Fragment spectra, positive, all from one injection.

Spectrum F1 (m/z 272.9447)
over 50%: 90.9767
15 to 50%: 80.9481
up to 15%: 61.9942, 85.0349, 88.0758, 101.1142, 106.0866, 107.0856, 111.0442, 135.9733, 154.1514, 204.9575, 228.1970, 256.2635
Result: Likely inorganic or metal-containing ion. Estimated probability 0.80. It comes off at 5.6 min.

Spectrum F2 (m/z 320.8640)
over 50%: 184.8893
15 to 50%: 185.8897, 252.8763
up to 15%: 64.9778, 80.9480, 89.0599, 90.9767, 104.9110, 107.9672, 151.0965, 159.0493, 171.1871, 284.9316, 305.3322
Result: Likely inorganic or metal-containing ion. Estimated probability 0.80. It comes off at 6.0 min.

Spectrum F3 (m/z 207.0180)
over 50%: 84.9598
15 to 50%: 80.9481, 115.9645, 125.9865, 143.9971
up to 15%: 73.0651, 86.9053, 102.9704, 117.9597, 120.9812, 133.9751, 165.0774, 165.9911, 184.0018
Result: Likely inorganic or metal-containing ion. Estimated probability 0.80. It comes off at 6.3 min.

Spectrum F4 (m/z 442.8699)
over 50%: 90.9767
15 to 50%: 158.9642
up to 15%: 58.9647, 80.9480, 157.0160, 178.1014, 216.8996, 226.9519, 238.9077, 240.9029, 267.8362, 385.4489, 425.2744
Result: Likely inorganic or metal-containing ion. Estimated probability 0.80. It comes off at 6.3 min.

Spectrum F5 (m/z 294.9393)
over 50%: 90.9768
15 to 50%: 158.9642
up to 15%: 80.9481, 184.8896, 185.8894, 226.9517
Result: Likely inorganic or metal-containing ion. Estimated probability 0.80. It comes off at 6.5 min.

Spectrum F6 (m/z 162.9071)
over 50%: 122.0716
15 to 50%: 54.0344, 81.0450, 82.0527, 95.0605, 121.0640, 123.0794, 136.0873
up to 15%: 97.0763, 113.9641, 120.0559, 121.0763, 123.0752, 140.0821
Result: No confident formula. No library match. It comes off at 6.8 min.

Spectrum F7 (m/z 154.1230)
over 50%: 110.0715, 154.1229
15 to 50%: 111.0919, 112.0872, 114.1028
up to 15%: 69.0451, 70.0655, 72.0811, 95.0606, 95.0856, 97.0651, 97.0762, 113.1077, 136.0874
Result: Ion formula probably C9H16NO+. It comes off at 6.9 min.

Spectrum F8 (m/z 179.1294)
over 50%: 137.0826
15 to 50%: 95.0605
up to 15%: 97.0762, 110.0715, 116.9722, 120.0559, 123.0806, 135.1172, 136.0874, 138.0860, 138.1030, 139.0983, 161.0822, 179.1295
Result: C9H15N4+; most likely C9H14N4 as [M+H]+. No structure assigned. Estimated probability 0.71. It comes off at 7.2 min.
Peak formulas, by exact mass: 95.0605 C5H7N2+ (loss of C4H8N2); 97.0762 C5H9N2+ (loss of C4H6N2); 110.0715 C5H8N3+ (loss of C4H7N); 120.0559 C6H6N3+ (loss of C3H9N); 136.0874 C7H10N3+ (loss of C2H5N); 137.0826 C6H9N4+ (loss of C3H6); 138.1030 C7H12N3+ (loss of C2H3N); 139.0983 C6H11N4+ (loss of C3H4); 179.1295 C9H15N4+ (precursor)

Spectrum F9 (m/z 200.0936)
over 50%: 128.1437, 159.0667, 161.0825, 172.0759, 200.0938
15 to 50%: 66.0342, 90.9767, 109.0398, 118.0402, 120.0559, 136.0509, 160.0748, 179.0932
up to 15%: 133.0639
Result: Ion formula probably C10H10N5+. This spectrum alone may not be enough to confirm it. It comes off at 7.2 min.

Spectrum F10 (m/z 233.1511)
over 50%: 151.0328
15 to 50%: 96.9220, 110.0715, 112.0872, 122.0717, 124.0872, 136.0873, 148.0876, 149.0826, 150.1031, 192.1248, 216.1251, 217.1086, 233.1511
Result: Ion formula probably C11H17N6+. This ion alone may not settle the call. Estimated probability 0.86. It comes off at 7.4 min.
Peak formulas, by exact mass: 110.0715 C5H8N3+; 112.0872 C5H10N3+; 122.0717 C6H8N3+; 124.0872 C6H10N3+; 136.0873 C7H10N3+ (loss of C4H7N3); 148.0876 C8H10N3+ (loss of C3H7N3); 149.0826 C7H9N4+ (loss of C4H8N2); 150.1031 C8H12N3+ (loss of C3H5N3); 192.1248 C9H14N5+ (loss of C2H3N); 216.1251 C11H14N5+ (loss of NH3); 233.1511 C11H17N6+ (precursor)

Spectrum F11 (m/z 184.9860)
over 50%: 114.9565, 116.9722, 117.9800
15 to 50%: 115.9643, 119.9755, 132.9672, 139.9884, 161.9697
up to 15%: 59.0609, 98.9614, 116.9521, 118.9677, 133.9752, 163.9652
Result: Likely inorganic or metal-containing ion. This scan alone may not settle the call. Estimated probability 0.78. It comes off at 7.4 min.

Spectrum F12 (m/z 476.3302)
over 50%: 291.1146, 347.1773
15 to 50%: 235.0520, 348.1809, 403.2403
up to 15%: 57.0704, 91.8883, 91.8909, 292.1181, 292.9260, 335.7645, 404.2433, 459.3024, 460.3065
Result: Tentatively bis(2,4-ditert-butylphenyl) hydrogen phosphite, CC(C)(C)c1ccc(OP(O)Oc2ccc(C(C)(C)C)cc2C(C)(C)C)c(C(C)(C)C)c1 (C28H43O3P, [M+NH4]+). Likely class: Benzene and substituted derivatives. Estimated probability 0.59. It comes off at 7.5 min.
Candidates for C28H43O3P [M+NH4]+, with the chance of each: bis(2,4-ditert-butylphenyl) hydrogen phosphite, CC(C)(C)c1ccc(OP(O)Oc2ccc(C(C)(C)C)cc2C(C)(C)C)c(C(C)(C)C)c1 (0.59); other (0.41)
Peak formulas, by exact mass: 57.0704 C4H9+; 235.0520 C12H12O3P+; 291.1146 C16H20O3P+; 347.1773 C20H28O3P+; 403.2403 C24H36O3P+ (loss of C4H11N); 459.3024 C28H44O3P+ (loss of NH3)

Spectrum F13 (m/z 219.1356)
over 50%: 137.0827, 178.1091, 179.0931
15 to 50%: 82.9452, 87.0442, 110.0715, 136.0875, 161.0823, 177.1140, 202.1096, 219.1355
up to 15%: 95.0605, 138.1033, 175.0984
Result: Composition C10H15N6+; not identified further. This scan alone may not settle the call. Estimated probability 0.95. It comes off at 7.6 min.
Peak formulas, by exact mass: 95.0605 C5H7N2+; 110.0715 C5H8N3+; 136.0875 C7H10N3+ (loss of C3H5N3); 137.0827 C6H9N4+ (loss of C4H6N2); 138.1033 C7H12N3+ (loss of C3H3N3); 161.0823 C8H9N4+ (loss of C2H6N2); 175.0984 C9H11N4+ (loss of CH4N2); 178.1091 C8H12N5+ (loss of C2H3N); 202.1096 C10H12N5+ (loss of NH3); 219.1355 C10H15N6+ (precursor)

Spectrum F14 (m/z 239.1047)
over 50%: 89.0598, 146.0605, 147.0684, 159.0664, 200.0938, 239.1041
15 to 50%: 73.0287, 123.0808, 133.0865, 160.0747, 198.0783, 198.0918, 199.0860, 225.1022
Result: By mass alone: 133.0865 C6H13O3+, 123.0808 C8H11O+, 89.0598 C4H9O2+, 73.0287 C3H5O2+. Commonly read as 133.0865 (polyethylene glycol unit), 89.0598 (polyethylene glycol unit), though other structures fit. No confident formula. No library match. It comes off at 7.7 min.

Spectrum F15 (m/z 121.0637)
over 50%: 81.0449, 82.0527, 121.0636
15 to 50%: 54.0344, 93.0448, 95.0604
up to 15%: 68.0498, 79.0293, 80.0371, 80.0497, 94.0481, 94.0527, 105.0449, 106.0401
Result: By mass alone: 106.0401 C5H4N3+, 93.0448 C5H5N2+, 81.0449 C4H5N2+, 80.0497 C5H6N+, 79.0293 C4H3N2+, 54.0344 C3H4N+. No confident formula. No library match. It comes off at 8.1 min.

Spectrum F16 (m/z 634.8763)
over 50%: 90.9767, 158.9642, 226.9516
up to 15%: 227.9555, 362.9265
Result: Likely inorganic or metal-containing ion. Estimated probability 0.80. It comes off at 8.2 min.

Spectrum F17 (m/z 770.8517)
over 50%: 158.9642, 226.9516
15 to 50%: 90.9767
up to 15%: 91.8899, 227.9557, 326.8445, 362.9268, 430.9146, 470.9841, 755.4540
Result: Likely salt cluster ion: C11H11O22Na12+. This scan alone may not settle the call. Estimated probability 0.83. It comes off at 8.2 min.

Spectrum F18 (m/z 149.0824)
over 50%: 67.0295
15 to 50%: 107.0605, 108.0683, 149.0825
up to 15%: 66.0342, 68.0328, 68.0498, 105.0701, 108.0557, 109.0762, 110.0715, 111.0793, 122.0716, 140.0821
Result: C7H9N4+; most likely C7H8N4 as [M+H]+. No structure assigned. Estimated probability 0.80. It comes off at 8.3 min.
Candidates for C7H8N4 [M+H]+, with the chance of each: (2,6-dimethylpyrimidin-4-yl)cyanamide, Cc1cc(NC#N)nc(C)n1 (0.22); (4,6-Dimethylpyrimidin-2-yl)cyanamide, Cc1cc(C)nc(NC#N)n1 (0.14); 5,7-dimethyl-[1,2,4]triazolo[1,5-a]pyrimidine, Cc1cc(C)n2ncnc2n1 (0.10); other (0.54)
Peak formulas, by exact mass: 66.0342 C4H4N+ (loss of C3H5N3); 67.0295 C3H3N2+ (loss of C4H6N2); 107.0605 C6H7N2+ (loss of CH2N2); 108.0557 C5H6N3+ (loss of C2H3N); 108.0683 C6H8N2+•; 109.0762 C6H9N2+ (loss of CN2); 122.0716 C6H8N3+ (loss of HCN); 149.0825 C7H9N4+ (precursor)

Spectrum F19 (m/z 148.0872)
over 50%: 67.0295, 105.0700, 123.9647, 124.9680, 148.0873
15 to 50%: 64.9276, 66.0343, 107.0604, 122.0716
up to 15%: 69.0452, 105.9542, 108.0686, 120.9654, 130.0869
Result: By mass alone: 122.0716 C6H8N3+, 107.0604 C6H7N2+, 105.0700 C8H9+, 69.0452 C3H5N2+, 67.0295 C3H3N2+, 66.0343 C4H4N+. No confident formula. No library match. It comes off at 8.3 min.

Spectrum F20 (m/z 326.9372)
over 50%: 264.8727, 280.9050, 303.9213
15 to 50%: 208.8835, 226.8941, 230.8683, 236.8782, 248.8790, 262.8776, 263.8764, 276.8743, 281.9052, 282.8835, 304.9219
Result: Likely inorganic or metal-containing ion. Estimated probability 0.80. It comes off at 8.4 min.

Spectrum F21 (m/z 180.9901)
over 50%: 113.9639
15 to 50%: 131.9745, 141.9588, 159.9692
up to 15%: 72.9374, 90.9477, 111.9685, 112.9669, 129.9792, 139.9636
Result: Likely inorganic or metal-containing ion. Estimated probability 0.80. It comes off at 8.5 min.

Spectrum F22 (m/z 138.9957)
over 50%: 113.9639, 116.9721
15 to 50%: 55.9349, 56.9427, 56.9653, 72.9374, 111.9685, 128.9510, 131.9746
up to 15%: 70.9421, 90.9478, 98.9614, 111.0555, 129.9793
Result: Likely inorganic or metal-containing ion. Estimated probability 0.80. It comes off at 8.5 min.

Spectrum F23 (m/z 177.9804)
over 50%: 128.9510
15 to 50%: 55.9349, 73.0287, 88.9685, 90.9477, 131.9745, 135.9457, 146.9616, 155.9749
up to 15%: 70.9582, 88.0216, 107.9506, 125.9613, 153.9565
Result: Likely inorganic or metal-containing ion. Estimated probability 0.80. It comes off at 8.6 min.

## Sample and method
Mass spectrometer: Q Exactive
Run type: blank
Title: Mono-Colonized GF Reporter Mice
Accession: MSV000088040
